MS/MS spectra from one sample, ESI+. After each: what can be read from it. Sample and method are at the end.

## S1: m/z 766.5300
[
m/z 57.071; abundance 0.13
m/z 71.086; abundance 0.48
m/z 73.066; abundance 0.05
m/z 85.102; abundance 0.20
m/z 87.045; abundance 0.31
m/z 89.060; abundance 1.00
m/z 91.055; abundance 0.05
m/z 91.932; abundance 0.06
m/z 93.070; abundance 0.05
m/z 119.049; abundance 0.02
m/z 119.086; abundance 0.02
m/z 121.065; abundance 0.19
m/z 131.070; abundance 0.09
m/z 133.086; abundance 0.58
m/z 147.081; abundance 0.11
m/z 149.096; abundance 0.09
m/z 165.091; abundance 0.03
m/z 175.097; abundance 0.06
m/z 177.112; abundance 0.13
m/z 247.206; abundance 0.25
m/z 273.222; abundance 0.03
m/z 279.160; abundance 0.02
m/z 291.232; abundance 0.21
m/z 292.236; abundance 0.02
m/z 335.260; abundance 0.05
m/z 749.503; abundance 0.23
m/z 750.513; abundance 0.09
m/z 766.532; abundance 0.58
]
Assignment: [M+NH4]+ of C39H72O13; a weak lead is CCCCCCCCCc1ccc(OCCOCCOCCOCCOCCOCCOCCOCCOCCOCCOCCOCCO)cc1 or something close to it. Elutes at 3.1 min.
Assigned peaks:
- 766.532 = precursor
- 749.503 = C39H73O13+
- 335.260 = C21H35O3+
- 291.232 = C19H31O2+
- 247.206 = C17H27O+
- 177.112 = C8H17O4+
- 175.097 = C8H15O4+
- 149.096 = C10H13O+
- 147.081 = C10H11O+
- 133.086 = C6H13O3+
- 131.070 = C6H11O3+
- 121.065 = C8H9O+
- 93.070 = C7H9+
- 91.055 = C7H7+
- 89.060 = C4H9O2+
- 87.045 = C4H7O2+
- 85.102 = C6H13+
- 73.066 = C4H9O+
- 71.086 = C5H11+
- 57.071 = C4H9+
Structure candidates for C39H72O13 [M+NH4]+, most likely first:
- CCCCCCCCCc1ccc(OCCOCCOCCOCCOCCOCCOCCOCCOCCOCCOCCOCCO)cc1 33%
- CCCCCCC(C)(C)c1ccc(OCCOCCOCCOCCOCCOCCOCCOCCOCCOCCOCCOCCO)cc1 4%
- not listed 63%

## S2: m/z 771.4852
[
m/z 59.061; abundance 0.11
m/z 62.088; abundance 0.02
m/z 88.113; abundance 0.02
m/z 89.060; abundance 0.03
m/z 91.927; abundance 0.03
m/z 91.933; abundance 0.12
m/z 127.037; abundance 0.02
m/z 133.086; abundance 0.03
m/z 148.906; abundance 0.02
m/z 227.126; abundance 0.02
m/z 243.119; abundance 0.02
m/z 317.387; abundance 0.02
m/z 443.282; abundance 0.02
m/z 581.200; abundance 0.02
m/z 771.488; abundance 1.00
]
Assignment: Ion formula C39H72NaO13+; adduct and structure open. This ion alone may not settle the call. Elutes at 3.1 min.

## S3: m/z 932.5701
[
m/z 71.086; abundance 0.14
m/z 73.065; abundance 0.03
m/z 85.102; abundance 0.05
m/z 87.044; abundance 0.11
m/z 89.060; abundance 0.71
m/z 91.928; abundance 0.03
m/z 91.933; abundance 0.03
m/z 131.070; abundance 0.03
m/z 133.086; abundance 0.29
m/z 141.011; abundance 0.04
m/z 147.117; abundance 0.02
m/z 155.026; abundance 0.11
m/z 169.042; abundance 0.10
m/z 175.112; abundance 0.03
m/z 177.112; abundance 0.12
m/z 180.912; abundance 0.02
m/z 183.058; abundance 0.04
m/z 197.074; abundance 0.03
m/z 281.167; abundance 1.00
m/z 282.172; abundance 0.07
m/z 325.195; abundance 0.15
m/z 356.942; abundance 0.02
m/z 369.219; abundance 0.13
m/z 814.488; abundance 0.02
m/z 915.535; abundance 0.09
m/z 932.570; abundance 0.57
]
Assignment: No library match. No formula scored well. Fragments with one fitting formula: 89.060 C4H9O2+, 87.044 C4H7O2+, 71.086 C5H11+. Elutes at 3.1 min.

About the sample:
Organism: Homo sapiens
Acquired on: Q-Exactive
Preparation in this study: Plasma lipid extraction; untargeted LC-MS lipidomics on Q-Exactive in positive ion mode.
Sample metadata: method: positive mode LC-MS, Q-Exactive; clinical group: normal control; material: plasma
Title: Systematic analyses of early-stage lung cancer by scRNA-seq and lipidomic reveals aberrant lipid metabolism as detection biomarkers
